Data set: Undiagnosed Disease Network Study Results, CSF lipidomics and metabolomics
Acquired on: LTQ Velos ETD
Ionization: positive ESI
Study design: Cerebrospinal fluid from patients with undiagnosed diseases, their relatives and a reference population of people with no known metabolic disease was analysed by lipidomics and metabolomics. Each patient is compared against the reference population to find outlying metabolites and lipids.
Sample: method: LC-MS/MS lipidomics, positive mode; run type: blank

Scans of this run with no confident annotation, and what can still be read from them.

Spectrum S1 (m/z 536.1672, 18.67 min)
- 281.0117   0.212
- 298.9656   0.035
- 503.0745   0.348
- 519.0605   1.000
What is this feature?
Likely siloxane background ion. A better scan would help confirm this.

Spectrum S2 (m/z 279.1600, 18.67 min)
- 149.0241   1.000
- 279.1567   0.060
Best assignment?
Likely formula C16H22O4 ([M+H]+, ion C16H23O4+). Likely class: Benzene and substituted derivatives.
Ranked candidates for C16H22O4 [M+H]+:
0.26 Dibutyl phthalate, CCCCOC(=O)c1ccccc1C(=O)OCCCC
0.05 Diisobutyl phthalate, CC(C)COC(=O)c1ccccc1C(=O)OCC(C)C
0.05 Octyl hydrogen phthalate, CCCCCCCCOC(=O)c1ccccc1C(=O)O
0.64 not listed
Peak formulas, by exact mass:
149.0241 C8H5O3+
279.1567 C16H23O4+ precursor

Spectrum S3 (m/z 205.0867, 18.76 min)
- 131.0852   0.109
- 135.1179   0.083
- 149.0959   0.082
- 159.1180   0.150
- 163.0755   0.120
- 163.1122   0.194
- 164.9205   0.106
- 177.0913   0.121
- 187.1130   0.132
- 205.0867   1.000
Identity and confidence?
Best ion formula, uncertain: C12H13O3+. A better scan would help confirm this.

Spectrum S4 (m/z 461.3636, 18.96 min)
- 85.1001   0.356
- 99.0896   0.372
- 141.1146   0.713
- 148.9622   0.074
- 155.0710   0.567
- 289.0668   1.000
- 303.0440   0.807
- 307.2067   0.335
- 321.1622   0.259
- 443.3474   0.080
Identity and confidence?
Best ion formula, uncertain: C29H49O4+. A better scan would help confirm this. Much of the strong signal is not assigned to this ion.

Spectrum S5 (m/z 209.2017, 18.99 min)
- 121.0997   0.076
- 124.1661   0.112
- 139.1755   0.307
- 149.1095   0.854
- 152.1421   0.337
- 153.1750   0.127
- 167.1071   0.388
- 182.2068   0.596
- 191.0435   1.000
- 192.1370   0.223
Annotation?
Best ion formula, uncertain: C13H25N2+. A better scan would help confirm this.

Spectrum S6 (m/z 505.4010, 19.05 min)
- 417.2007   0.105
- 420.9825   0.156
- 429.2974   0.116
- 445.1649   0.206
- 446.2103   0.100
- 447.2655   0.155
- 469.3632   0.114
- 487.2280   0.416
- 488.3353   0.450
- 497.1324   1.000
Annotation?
Best ion formula, uncertain: C30H53N2O4+. A better scan would help confirm this. Much of the strong signal is not assigned to this ion.

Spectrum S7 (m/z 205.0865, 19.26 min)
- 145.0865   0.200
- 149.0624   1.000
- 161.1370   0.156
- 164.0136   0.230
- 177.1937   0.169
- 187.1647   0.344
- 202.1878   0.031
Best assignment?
Best ion formula, uncertain: C12H13O3+. A better scan would help confirm this. Much of the strong signal is not assigned to this ion.

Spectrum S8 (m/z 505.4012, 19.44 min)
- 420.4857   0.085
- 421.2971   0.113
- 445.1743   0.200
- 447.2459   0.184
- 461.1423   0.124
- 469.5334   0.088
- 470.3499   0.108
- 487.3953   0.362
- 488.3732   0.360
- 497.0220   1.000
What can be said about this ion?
Best ion formula, uncertain: C30H53N2O4+.

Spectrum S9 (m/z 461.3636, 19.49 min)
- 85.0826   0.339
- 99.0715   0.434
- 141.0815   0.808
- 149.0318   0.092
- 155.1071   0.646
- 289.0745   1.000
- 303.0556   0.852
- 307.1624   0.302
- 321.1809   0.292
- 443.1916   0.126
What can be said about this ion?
Ion formula C29H49O4+; adduct and structure open. A better scan would help confirm this. Much of the strong signal is not assigned to this ion.

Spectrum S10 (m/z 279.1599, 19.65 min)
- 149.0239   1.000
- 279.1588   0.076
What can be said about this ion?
Likely formula C16H22O4 ([M+H]+, ion C16H23O4+). Likely class: Benzene and substituted derivatives.
Ranked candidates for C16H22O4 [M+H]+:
0.26 Dibutyl phthalate, CCCCOC(=O)c1ccccc1C(=O)OCCCC
0.07 Octyl hydrogen phthalate, CCCCCCCCOC(=O)c1ccccc1C(=O)O
0.05 Diisobutyl phthalate, CC(C)COC(=O)c1ccccc1C(=O)OCC(C)C
0.62 not listed
Peak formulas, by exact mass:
149.0239 C8H5O3+
279.1588 C16H23O4+ precursor

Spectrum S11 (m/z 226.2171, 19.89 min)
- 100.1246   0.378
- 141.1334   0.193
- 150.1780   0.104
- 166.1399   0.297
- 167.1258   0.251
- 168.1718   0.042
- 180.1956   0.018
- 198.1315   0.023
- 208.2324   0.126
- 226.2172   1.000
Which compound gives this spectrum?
Best ion formula, uncertain: C14H28NO+. A better scan would help confirm this.

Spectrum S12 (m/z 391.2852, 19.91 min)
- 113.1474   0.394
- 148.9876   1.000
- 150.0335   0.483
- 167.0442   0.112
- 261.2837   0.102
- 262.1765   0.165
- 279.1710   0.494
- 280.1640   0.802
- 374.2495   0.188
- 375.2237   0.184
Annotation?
Best ion formula, uncertain: C24H39O4+. A better scan would help confirm this. Much of the strong signal is not assigned to this ion.

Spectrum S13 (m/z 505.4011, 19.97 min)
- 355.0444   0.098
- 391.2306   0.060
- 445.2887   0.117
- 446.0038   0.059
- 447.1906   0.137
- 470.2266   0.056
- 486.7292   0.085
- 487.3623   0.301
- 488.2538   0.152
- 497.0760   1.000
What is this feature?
Best ion formula, uncertain: C30H53N2O4+. A better scan would help confirm this.

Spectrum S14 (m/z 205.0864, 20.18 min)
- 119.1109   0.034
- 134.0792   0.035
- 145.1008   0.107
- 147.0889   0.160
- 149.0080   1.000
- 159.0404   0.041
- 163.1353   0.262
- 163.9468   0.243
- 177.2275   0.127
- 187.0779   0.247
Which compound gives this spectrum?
Best ion formula, uncertain: C12H13O3+. A better scan would help confirm this. Much of the strong signal is not assigned to this ion.

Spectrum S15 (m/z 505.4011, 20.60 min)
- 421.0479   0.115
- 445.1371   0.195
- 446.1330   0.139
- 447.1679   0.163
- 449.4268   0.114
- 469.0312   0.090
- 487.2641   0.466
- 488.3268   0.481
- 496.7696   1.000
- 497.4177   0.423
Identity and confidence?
Best ion formula, uncertain: C30H53N2O4+. A better scan would help confirm this. Much of the strong signal is not assigned to this ion.

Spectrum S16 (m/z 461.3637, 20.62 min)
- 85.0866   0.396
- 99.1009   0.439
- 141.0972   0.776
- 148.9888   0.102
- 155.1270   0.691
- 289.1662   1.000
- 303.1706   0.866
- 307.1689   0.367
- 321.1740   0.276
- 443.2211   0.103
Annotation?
Ion formula C29H49O4+; adduct and structure open. A better scan would help confirm this. Much of the strong signal is not assigned to this ion.

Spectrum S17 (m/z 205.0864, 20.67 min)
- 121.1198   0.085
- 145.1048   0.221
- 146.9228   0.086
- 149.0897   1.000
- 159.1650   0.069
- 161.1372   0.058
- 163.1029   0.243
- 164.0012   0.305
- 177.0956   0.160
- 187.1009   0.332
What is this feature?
Best ion formula, uncertain: C12H13O3+. A better scan would help confirm this. Much of the strong signal is not assigned to this ion.

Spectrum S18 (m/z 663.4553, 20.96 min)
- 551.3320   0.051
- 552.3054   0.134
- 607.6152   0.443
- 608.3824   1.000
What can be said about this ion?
Ion formula C42H64O4P+; adduct and structure open. A better scan would help confirm this. Much of the strong signal is not assigned to this ion.

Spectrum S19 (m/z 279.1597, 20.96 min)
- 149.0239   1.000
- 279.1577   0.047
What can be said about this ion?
Likely formula C16H22O4 ([M+H]+, ion C16H23O4+). Likely class: Benzene and substituted derivatives. A better scan would help confirm this.
Ranked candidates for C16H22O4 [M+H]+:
0.31 Dibutyl phthalate, CCCCOC(=O)c1ccccc1C(=O)OCCCC
0.04 Octyl hydrogen phthalate, CCCCCCCCOC(=O)c1ccccc1C(=O)O
0.04 Diisobutyl phthalate, CC(C)COC(=O)c1ccccc1C(=O)OCC(C)C
0.61 not listed
Peak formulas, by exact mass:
149.0239 C8H5O3+
279.1577 C16H23O4+ precursor

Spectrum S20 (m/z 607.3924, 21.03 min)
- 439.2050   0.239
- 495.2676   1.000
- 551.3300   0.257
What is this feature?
Likely formula C38H55O4P ([M+H]+, ion C38H56O4P+). Likely class: Organic phosphoric acids and derivatives.
Ranked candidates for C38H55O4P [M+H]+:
0.16 CC(C)(C)c1ccc(OP(=O)(Oc2ccc(C(C)(C)C)cc2C(C)(C)C)Oc2ccc(C(C)(C)C)cc2C(C)(C)C)cc1 (in silico)
0.04 (2-tert-butylphenyl) bis(2,4-ditert-butylphenyl) phosphate, CC(C)(C)c1ccc(OP(=O)(Oc2ccccc2C(C)(C)C)Oc2ccc(C(C)(C)C)cc2C(C)(C)C)c(C(C)(C)C)c1
0.80 not listed
Peak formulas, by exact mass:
439.2050 C26H32O4P+
495.2676 C30H40O4P+
551.3300 C34H48O4P+ loss of C4H8

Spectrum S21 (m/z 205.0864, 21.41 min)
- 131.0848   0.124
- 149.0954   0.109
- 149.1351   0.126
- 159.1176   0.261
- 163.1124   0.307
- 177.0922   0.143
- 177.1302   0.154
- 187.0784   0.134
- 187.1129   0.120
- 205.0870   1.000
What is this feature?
Ion formula C12H13O3+; adduct and structure open. A better scan would help confirm this.

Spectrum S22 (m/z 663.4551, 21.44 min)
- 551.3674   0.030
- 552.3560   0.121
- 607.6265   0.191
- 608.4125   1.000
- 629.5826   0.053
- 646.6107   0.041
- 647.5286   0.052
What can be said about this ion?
[M+H]+ of C42H63O4P, probably Tris(2,4-di-tert-butylphenyl)phosphate, CC(C)(C)c1ccc(OP(=O)(Oc2ccc(C(C)(C)C)cc2C(C)(C)C)Oc2ccc(C(C)(C)C)cc2C(C)(C)C)c(C(C)(C)C)c1. Likely class: Organic phosphoric acids and derivatives. A better scan would help confirm this.
Ranked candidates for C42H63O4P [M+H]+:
0.77 Tris(2,4-di-tert-butylphenyl)phosphate, CC(C)(C)c1ccc(OP(=O)(Oc2ccc(C(C)(C)C)cc2C(C)(C)C)Oc2ccc(C(C)(C)C)cc2C(C)(C)C)c(C(C)(C)C)c1
0.23 not listed

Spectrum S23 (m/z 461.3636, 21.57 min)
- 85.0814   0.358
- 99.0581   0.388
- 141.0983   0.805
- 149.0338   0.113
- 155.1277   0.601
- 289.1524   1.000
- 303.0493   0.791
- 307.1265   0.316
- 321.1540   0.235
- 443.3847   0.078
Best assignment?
Best ion formula, uncertain: C29H49O4+. A better scan would help confirm this. Much of the strong signal is not assigned to this ion.

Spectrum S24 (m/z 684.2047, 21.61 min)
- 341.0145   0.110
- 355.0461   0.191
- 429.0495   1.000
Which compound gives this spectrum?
Likely siloxane background ion. A better scan would help confirm this.

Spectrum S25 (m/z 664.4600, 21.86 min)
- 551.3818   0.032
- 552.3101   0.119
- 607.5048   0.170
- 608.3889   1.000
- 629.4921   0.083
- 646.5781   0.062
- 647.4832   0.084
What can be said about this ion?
Best ion formula, uncertain: C42H64O4P+. What was isolated is the M+1 isotope of that ion.

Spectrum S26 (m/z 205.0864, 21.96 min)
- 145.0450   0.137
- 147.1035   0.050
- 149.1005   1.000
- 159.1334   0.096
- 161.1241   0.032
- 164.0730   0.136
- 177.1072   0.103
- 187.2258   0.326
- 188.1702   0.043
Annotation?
Best ion formula, uncertain: C12H13O3+. A better scan would help confirm this. Much of the strong signal is not assigned to this ion.

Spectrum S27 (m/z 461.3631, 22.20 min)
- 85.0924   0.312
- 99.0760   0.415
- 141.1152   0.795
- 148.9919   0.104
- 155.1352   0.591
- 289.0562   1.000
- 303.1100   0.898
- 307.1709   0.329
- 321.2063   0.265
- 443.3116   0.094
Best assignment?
Best ion formula, uncertain: C29H49O4+. A better scan would help confirm this. Much of the strong signal is not assigned to this ion.

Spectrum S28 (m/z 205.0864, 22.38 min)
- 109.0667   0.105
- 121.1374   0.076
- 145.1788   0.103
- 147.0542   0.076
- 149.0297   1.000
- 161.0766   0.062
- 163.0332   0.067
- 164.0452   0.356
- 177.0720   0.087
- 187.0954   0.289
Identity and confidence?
Best ion formula, uncertain: C12H13O3+. A better scan would help confirm this. Much of the strong signal is not assigned to this ion.

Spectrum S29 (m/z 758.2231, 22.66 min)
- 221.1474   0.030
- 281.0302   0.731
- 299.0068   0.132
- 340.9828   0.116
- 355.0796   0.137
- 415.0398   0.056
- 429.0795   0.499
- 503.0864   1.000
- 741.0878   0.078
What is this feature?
Likely siloxane background ion. A better scan would help confirm this.

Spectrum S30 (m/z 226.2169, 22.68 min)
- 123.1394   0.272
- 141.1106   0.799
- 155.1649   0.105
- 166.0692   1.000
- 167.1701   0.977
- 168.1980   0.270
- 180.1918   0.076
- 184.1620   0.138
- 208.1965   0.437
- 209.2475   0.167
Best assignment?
Best ion formula, uncertain: C14H28NO+. A better scan would help confirm this.
